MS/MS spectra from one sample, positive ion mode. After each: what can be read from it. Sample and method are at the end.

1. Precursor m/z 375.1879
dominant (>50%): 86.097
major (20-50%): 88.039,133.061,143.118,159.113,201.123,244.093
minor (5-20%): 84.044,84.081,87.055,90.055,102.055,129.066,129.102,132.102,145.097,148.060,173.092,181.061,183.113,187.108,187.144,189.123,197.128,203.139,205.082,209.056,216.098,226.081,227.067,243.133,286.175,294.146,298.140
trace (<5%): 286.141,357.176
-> Tentatively Asp-Gln-Ile, CCC(C)C(NC(=O)C(CCC(N)=O)NC(=O)C(N)CC(=O)O)C(=O)O or a related isomer (C15H26N4O7, [M+H]+). Estimated probability 0.50. Elutes at 2.2 min.
Assigned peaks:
  84.044 = C4H6NO+
  84.081 = C5H10N+
  86.097 = C5H12N+
  87.055 = C3H7N2O+
  88.039 = C3H6NO2+
  90.055 = C3H8NO2+
  102.055 = C4H8NO2+
  129.066 = C5H9N2O2+
  129.102 = C6H13N2O+
  132.102 = C6H14NO2+
  133.061 = C4H9N2O3+
  143.118 = C7H15N2O+
  145.097 = C6H13N2O2+
  148.060 = C5H10NO4+
  159.113 = C7H15N2O2+
  173.092 = C7H13N2O3+
  181.061 = C8H9N2O3+ loss of C7H18N2O4
  183.113 = C9H15N2O2+ loss of C6H12N2O5
  187.108 = C8H15N2O3+ loss of C7H12N2O4
  187.144 = C9H19N2O2+ loss of C6H8N2O5
  189.123 = C8H17N2O3+ loss of C7H10N2O4
  197.128 = C10H17N2O2+ loss of C5H10N2O5
  201.123 = C9H17N2O3+ loss of C6H10N2O4
  203.139 = C9H19N2O3+ loss of C6H8N2O4
  205.082 = C7H13N2O5+ loss of C8H14N2O2
  216.098 = C8H14N3O4+ loss of C7H13NO3
  227.067 = C9H11N2O5+ loss of C6H16N2O2
  244.093 = C9H14N3O5+ loss of C6H13NO2
  298.140 = C13H20N3O5+ loss of C2H7NO2

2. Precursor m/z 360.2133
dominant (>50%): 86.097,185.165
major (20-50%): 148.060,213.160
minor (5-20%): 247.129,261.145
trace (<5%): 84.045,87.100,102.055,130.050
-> Tentatively Ile-Val-Glu, CCC(C)C(N)C(=O)NC(C(=O)NC(CCC(=O)O)C(=O)O)C(C)C or a related isomer (C16H29N3O6, [M+H]+). Class: Polypeptides. Estimated probability 0.52. Elutes at 2.2 min.
Assigned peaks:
  86.097 = C5H12N+
  130.050 = C5H8NO3+
  148.060 = C5H10NO4+
  185.165 = C10H21N2O+ loss of C6H9NO5
  213.160 = C11H21N2O2+ loss of C5H9NO4
  247.129 = C10H19N2O5+ loss of C6H11NO
  261.145 = C11H21N2O5+ loss of C5H9NO
Candidates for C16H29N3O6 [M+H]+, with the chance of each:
  Leu-Val-Glu, CC(C)CC(N)C(=O)NC(C(=O)NC(CCC(=O)O)C(=O)O)C(C)C, p=0.18
  Ile-Val-Glu, CCC(C)C(N)C(=O)NC(C(=O)NC(CCC(=O)O)C(=O)O)C(C)C, p=0.09
  Val-Leu-Glu, CC(C)CC(NC(=O)C(N)C(C)C)C(=O)NC(CCC(=O)O)C(=O)O, p=0.04
  something else, p=0.69

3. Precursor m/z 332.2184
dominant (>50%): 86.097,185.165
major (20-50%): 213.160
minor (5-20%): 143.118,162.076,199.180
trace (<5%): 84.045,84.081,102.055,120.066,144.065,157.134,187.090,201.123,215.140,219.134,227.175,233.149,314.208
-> Tentatively Leu-Val-Thr, CC(C)CC(N)C(=O)NC(C(=O)NC(C(=O)O)C(C)O)C(C)C or a related isomer (C15H29N3O5, [M+H]+). Class: Polypeptides. Estimated probability 0.50. Elutes at 2.3 min.
Assigned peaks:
  86.097 = C5H12N+
  143.118 = C7H15N2O+ loss of C8H15NO4
  144.065 = C6H10NO3+ loss of C9H20N2O2
  162.076 = C6H12NO4+ loss of C9H18N2O
  185.165 = C10H21N2O+ loss of C5H9NO4
  199.180 = C11H23N2O+ loss of C4H7NO4
  213.160 = C11H21N2O2+ loss of C4H9NO3
  215.140 = C10H19N2O3+ loss of C5H11NO2
  219.134 = C9H19N2O4+ loss of C6H11NO
  227.175 = C12H23N2O2+ loss of C3H7NO3
  314.208 = C15H28N3O4+ loss of H2O
Candidates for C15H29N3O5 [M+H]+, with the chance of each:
  Leu-Val-Thr, CC(C)CC(N)C(=O)NC(C(=O)NC(C(=O)O)C(C)O)C(C)C, p=0.09
  Val-Leu-Thr, CC(C)CC(NC(=O)C(N)C(C)C)C(=O)NC(C(=O)O)C(C)O, p=0.05
  Ile-Val-Thr, CCC(C)C(N)C(=O)NC(C(=O)NC(C(=O)O)C(C)O)C(C)C, p=0.04
  something else, p=0.82

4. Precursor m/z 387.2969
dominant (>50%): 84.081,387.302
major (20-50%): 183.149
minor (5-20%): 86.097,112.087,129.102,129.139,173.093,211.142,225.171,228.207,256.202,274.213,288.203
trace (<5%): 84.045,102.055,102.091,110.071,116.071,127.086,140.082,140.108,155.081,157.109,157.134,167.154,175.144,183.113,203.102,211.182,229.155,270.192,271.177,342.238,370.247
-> Formula candidates: C19H39N4O4+ (score 0.51, explains 88%). Top candidate: [M+H]+ of C19H38N4O4. If C19H39N4O4+: main product ions: 274.213 C13H28N3O3+, 271.177 C12H23N4O3+, 256.202 C13H26N3O2+, 228.207 C12H26N3O+, 225.171 C11H21N4O+, 203.102 C8H15N2O4+, 183.149 C10H19N2O+, 173.093 C7H13N2O3+, 155.081 C7H11N2O2+, 129.139 C7H17N2+, 129.102 C6H13N2O+, 127.086 C6H11N2O+, 116.071 C5H10NO2+, 112.087 C5H10N3+, 110.071 C5H8N3+, 102.091 C5H12NO+, 86.097 C5H12N+, 84.081 C5H10N+, 84.045 C4H6NO+. Elutes at 2.3 min.

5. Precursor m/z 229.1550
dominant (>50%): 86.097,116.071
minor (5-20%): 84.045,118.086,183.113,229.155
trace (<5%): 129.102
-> Tentatively H-Ile-Pro-OH, CCC(C)C(N)C(=O)N1CCCC1C(=O)O or a related isomer (C11H20N2O3, [M+H]+). Estimated probability 0.51. Elutes at 2.4 min.
Assigned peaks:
  84.045 = C4H6NO+ loss of C7H15NO2
  86.097 = C5H12N+ loss of C6H9NO3
  116.071 = C5H10NO2+ loss of C6H11NO
  118.086 = C5H12NO2+ loss of C6H9NO
  183.113 = C9H15N2O2+ loss of C2H6O
  229.155 = C11H21N2O3+ (precursor)
Candidates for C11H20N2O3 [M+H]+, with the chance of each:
  H-Ile-Pro-OH, CCC(C)C(N)C(=O)N1CCCC1C(=O)O, p=0.18
  Leucylproline, CC(C)CC(N)C(=O)N1CCCC1C(=O)O, p=0.14
  something else, p=0.68

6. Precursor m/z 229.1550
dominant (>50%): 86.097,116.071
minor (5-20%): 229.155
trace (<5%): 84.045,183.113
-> Tentatively H-Ile-Pro-OH, CCC(C)C(N)C(=O)N1CCCC1C(=O)O or a related isomer (C11H20N2O3, [M+H]+). Estimated probability 0.51. Elutes at 2.5 min.
Assigned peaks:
  86.097 = C5H12N+ loss of C6H9NO3
  116.071 = C5H10NO2+ loss of C6H11NO
  229.155 = C11H21N2O3+ (precursor)
Candidates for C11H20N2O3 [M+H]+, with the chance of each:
  H-Ile-Pro-OH, CCC(C)C(N)C(=O)N1CCCC1C(=O)O, p=0.18
  Leucylproline, CC(C)CC(N)C(=O)N1CCCC1C(=O)O, p=0.14
  something else, p=0.68

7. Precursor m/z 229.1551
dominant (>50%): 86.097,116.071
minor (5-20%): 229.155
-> Tentatively H-Ile-Pro-OH, CCC(C)C(N)C(=O)N1CCCC1C(=O)O or a related isomer (C11H20N2O3, [M+H]+). Class: Carboxylic acids and derivatives. Estimated probability 0.54. Elutes at 2.6 min.
Assigned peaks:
  86.097 = C5H12N+ loss of C6H9NO3
  116.071 = C5H10NO2+ loss of C6H11NO
  229.155 = C11H21N2O3+ (precursor)
Candidates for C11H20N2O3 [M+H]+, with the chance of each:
  H-Ile-Pro-OH, CCC(C)C(N)C(=O)N1CCCC1C(=O)O, p=0.42
  Leucylproline, CC(C)CC(N)C(=O)N1CCCC1C(=O)O, p=0.09
  something else, p=0.49

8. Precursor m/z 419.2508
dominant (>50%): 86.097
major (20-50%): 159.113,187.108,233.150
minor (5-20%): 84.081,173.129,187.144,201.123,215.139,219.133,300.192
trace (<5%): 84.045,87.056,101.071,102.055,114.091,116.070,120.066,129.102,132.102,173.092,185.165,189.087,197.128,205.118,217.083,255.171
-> C18H35N4O7+; most likely C18H34N4O7 as [M+H]+. No structure assigned. Class: Polypeptides. This scan alone may not settle the call. Estimated probability 0.90. Elutes at 2.7 min.
Assigned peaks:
  84.081 = C5H10N+
  86.097 = C5H12N+
  87.056 = C3H7N2O+
  132.102 = C6H14NO2+
  159.113 = C7H15N2O2+
  173.129 = C8H17N2O2+
  187.108 = C8H15N2O3+
  187.144 = C9H19N2O2+
  201.123 = C9H17N2O3+
  205.118 = C8H17N2O4+
  215.139 = C10H19N2O3+
  233.150 = C10H21N2O4+ loss of C8H14N2O3
  300.192 = C14H26N3O4+ loss of C4H9NO3

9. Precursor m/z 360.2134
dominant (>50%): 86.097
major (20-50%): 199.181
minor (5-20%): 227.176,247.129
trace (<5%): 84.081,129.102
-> C16H30N3O6+; most likely C16H29N3O6 as [M+H]+. No structure assigned. Estimated probability 0.99. Elutes at 2.7 min.
Assigned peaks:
  84.081 = C5H10N+
  86.097 = C5H12N+
  199.181 = C11H23N2O+ loss of C5H7NO5
  227.176 = C12H23N2O2+ loss of C4H7NO4
  247.129 = C10H19N2O5+ loss of C6H11NO
Candidates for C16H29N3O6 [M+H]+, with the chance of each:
  Ile-Ile-Asp, CCC(C)C(N)C(=O)NC(C(=O)NC(CC(=O)O)C(=O)O)C(C)CC, p=0.11
  Ile-Leu-Asp, CCC(C)C(N)C(=O)NC(CC(C)C)C(=O)NC(CC(=O)O)C(=O)O, p=0.09
  Leu-Ile-Asp, CCC(C)C(NC(=O)C(N)CC(C)C)C(=O)NC(CC(=O)O)C(=O)O, p=0.08
  Leu-Leu-Asp, CC(C)CC(N)C(=O)NC(CC(C)C)C(=O)NC(CC(=O)O)C(=O)O, p=0.06
  something else, p=0.66

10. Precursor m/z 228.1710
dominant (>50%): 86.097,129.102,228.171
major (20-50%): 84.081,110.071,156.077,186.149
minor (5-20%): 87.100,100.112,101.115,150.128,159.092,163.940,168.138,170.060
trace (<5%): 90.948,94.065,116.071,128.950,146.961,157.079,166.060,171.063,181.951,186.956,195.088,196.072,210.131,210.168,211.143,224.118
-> Best ion formula, uncertain: C11H22N3O2+. This scan alone may not settle the call. Estimated probability 0.79. Elutes at 2.8 min.
Assigned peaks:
  84.081 = C5H10N+ loss of C6H12N2O2
  86.097 = C5H12N+ loss of C6H10N2O2
  100.112 = C6H14N+ loss of C5H8N2O2
  110.071 = C5H8N3+ loss of C6H14O2
  129.102 = C6H13N2O+ loss of C5H9NO
  150.128 = C10H16N+ loss of CH6N2O2
  156.077 = C6H10N3O2+ loss of C5H12
  168.138 = C10H18NO+ loss of CH4N2O
  186.149 = C10H20NO2+ loss of CH2N2
  228.171 = C11H22N3O2+ (precursor)

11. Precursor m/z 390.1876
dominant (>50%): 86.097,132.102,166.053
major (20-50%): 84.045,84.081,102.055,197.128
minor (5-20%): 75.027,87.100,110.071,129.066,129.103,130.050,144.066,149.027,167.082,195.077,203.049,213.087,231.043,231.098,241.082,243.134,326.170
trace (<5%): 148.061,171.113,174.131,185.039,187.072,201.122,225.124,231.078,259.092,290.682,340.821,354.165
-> Tentatively Glu-Glu-Leu, CC(C)CC(NC(=O)C(CCC(=O)O)NC(=O)C(N)CCC(=O)O)C(=O)O or a related isomer (C16H27N3O8, [M+H]+). Class: Polypeptides. Estimated probability 0.52. Elutes at 2.8 min.
Assigned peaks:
  84.045 = C4H6NO+
  84.081 = C5H10N+
  86.097 = C5H12N+
  102.055 = C4H8NO2+
  110.071 = C5H8N3+
  129.066 = C5H9N2O2+
  129.103 = C6H13N2O+
  130.050 = C5H8NO3+
  132.102 = C6H14NO2+
  144.066 = C6H10NO3+
  166.053 = C11H6N2+•
  167.082 = C8H11N2O2+
  195.077 = C9H11N2O3+ loss of C7H17NO5
  197.128 = C10H17N2O2+ loss of C6H11NO6
  213.087 = C9H13N2O4+ loss of C7H15NO4
  225.124 = C11H17N2O3+ loss of C5H11NO5
  231.098 = C9H15N2O5+ loss of C7H13NO3
  241.082 = C10H13N2O5+ loss of C6H15NO3
  243.134 = C11H19N2O4+ loss of C5H9NO4
  259.092 = C10H15N2O6+ loss of C6H13NO2
  354.165 = C16H24N3O6+ loss of 2 H2O
Candidates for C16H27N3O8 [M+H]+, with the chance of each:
  Glu-Glu-Leu, CC(C)CC(NC(=O)C(CCC(=O)O)NC(=O)C(N)CCC(=O)O)C(=O)O, p=0.34
  Glu-Glu-Ile, CCC(C)C(NC(=O)C(CCC(=O)O)NC(=O)C(N)CCC(=O)O)C(=O)O, p=0.10
  something else, p=0.56

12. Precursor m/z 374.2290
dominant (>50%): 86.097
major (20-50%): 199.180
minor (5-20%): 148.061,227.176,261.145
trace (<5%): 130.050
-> Tentatively Ile-Ile-Glu, CCC(C)C(N)C(=O)NC(C(=O)NC(CCC(=O)O)C(=O)O)C(C)CC or a related isomer (C17H31N3O6, [M+H]+). Estimated probability 0.51. Elutes at 2.8 min.
Assigned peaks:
  86.097 = C5H12N+
  148.061 = C5H10NO4+
  199.180 = C11H23N2O+ loss of C6H9NO5
  227.176 = C12H23N2O2+ loss of C5H9NO4
  261.145 = C11H21N2O5+ loss of C6H11NO
Candidates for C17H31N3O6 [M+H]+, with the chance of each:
  Ile-Ile-Glu, CCC(C)C(N)C(=O)NC(C(=O)NC(CCC(=O)O)C(=O)O)C(C)CC, p=0.17
  Leu-Leu-Glu, CC(C)CC(N)C(=O)NC(CC(C)C)C(=O)NC(CCC(=O)O)C(=O)O, p=0.10
  Ile-Leu-Glu, CCC(C)C(N)C(=O)NC(CC(C)C)C(=O)NC(CCC(=O)O)C(=O)O, p=0.07
  Leu-Ile-Glu, CCC(C)C(NC(=O)C(N)CC(C)C)C(=O)NC(CCC(=O)O)C(=O)O, p=0.05
  something else, p=0.61

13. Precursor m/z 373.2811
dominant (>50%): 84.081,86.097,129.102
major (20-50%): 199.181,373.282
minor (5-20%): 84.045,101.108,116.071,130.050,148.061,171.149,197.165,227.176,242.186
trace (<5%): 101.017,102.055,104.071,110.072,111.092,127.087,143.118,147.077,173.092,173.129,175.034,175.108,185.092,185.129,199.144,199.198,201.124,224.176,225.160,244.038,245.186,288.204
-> Tentatively Leu-Lys-Leu, CC(C)CC(N)C(=O)NC(CCCCN)C(=O)NC(CC(C)C)C(=O)O or a related isomer (C18H36N4O4, [M+H]+). Estimated probability 0.51. Elutes at 2.9 min.
Assigned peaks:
  84.045 = C4H6NO+
  84.081 = C5H10N+
  86.097 = C5H12N+
  101.108 = C5H13N2+
  102.055 = C4H8NO2+
  116.071 = C5H10NO2+
  129.102 = C6H13N2O+
  130.050 = C5H8NO3+
  147.077 = C5H11N2O3+
  148.061 = C5H10NO4+
  171.149 = C9H19N2O+
  175.108 = C7H15N2O3+ loss of C11H22N2O
  197.165 = C11H21N2O+ loss of C7H16N2O3
  199.181 = C11H23N2O+ loss of C7H14N2O3
  227.176 = C12H23N2O2+ loss of C6H14N2O2
  242.186 = C12H24N3O2+ loss of C6H13NO2
  373.282 = C18H37N4O4+ (precursor)

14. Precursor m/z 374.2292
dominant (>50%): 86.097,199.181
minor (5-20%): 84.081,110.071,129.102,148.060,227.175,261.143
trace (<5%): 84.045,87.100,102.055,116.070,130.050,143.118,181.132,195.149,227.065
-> Tentatively Ile-Ile-Glu, CCC(C)C(N)C(=O)NC(C(=O)NC(CCC(=O)O)C(=O)O)C(C)CC or a related isomer (C17H31N3O6, [M+H]+). Estimated probability 0.51. Elutes at 2.9 min.
Assigned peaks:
  84.045 = C4H6NO+
  84.081 = C5H10N+
  86.097 = C5H12N+
  110.071 = C5H8N3+
  129.102 = C6H13N2O+
  148.060 = C5H10NO4+
  195.149 = C11H19N2O+ loss of C6H13NO5
  199.181 = C11H23N2O+ loss of C6H9NO5
  227.175 = C12H23N2O2+ loss of C5H9NO4
Candidates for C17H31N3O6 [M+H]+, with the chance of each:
  Ile-Ile-Glu, CCC(C)C(N)C(=O)NC(C(=O)NC(CCC(=O)O)C(=O)O)C(C)CC, p=0.16
  Leu-Leu-Glu, CC(C)CC(N)C(=O)NC(CC(C)C)C(=O)NC(CCC(=O)O)C(=O)O, p=0.10
  Ile-Leu-Glu, CCC(C)C(N)C(=O)NC(CC(C)C)C(=O)NC(CCC(=O)O)C(=O)O, p=0.07
  Leu-Ile-Glu, CCC(C)C(NC(=O)C(N)CC(C)C)C(=O)NC(CCC(=O)O)C(=O)O, p=0.05
  something else, p=0.62

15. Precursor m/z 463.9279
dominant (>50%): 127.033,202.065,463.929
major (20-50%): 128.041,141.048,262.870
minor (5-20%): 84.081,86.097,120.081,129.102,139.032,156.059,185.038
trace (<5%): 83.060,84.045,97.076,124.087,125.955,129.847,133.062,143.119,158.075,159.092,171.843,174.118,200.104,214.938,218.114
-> Small ions: 129.102 C6H13N2O+, 120.081 C8H10N+, 86.097 C5H12N+, 84.081 C5H10N+. Elutes at 3.0 min.

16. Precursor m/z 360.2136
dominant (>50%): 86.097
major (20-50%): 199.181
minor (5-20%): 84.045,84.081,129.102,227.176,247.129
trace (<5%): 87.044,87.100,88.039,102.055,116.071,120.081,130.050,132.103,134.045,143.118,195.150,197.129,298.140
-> C16H30N3O6+; most likely C16H29N3O6 as [M+H]+. No structure assigned. Estimated probability 0.96. Elutes at 3.0 min.
Assigned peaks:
  84.045 = C4H6NO+
  84.081 = C5H10N+
  86.097 = C5H12N+
  87.044 = C4H7O2+
  102.055 = C4H8NO2+
  129.102 = C6H13N2O+
  195.150 = C11H19N2O+ loss of C5H11NO5
  199.181 = C11H23N2O+ loss of C5H7NO5
  227.176 = C12H23N2O2+ loss of C4H7NO4
  247.129 = C10H19N2O5+ loss of C6H11NO
Candidates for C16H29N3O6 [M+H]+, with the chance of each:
  Ile-Ile-Asp, CCC(C)C(N)C(=O)NC(C(=O)NC(CC(=O)O)C(=O)O)C(C)CC, p=0.11
  Ile-Leu-Asp, CCC(C)C(N)C(=O)NC(CC(C)C)C(=O)NC(CC(=O)O)C(=O)O, p=0.09
  Leu-Ile-Asp, CCC(C)C(NC(=O)C(N)CC(C)C)C(=O)NC(CC(=O)O)C(=O)O, p=0.08
  Leu-Leu-Asp, CC(C)CC(N)C(=O)NC(CC(C)C)C(=O)NC(CC(=O)O)C(=O)O, p=0.06
  something else, p=0.66

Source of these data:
Source given for the study: Coral
Mass spectrometer: Q Exactive
Project: Coral Organelles
